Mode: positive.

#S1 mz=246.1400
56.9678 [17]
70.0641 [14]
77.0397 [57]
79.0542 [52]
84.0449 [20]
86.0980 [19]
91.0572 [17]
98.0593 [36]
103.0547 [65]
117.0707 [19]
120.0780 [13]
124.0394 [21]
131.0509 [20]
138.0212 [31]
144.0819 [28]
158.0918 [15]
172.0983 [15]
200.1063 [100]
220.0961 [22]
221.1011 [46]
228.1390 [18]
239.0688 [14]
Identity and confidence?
No confident match or formula. RT 13.8 min.

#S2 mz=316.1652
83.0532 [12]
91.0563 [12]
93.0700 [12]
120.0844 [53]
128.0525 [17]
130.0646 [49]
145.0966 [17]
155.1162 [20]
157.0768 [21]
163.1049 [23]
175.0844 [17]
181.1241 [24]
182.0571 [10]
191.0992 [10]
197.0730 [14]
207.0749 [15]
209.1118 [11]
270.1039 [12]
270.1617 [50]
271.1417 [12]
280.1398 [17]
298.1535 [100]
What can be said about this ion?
C17H22N3O3+; most likely C17H21N3O3 as [M+H]+. No structure assigned. RT 13.8 min.

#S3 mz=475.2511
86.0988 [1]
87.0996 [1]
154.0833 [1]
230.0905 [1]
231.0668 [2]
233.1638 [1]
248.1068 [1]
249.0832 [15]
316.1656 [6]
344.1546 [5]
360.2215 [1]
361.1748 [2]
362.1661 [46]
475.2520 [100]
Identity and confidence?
C22H36N4NaO6+; most likely C22H36N4O6 as [M+Na]+. No structure assigned. RT 13.8 min.

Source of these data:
Source given for the study: vinegar
Mass spectrometer: Agilent 5977B,  TripleTOF5600
Material: commercial vinegar
Title: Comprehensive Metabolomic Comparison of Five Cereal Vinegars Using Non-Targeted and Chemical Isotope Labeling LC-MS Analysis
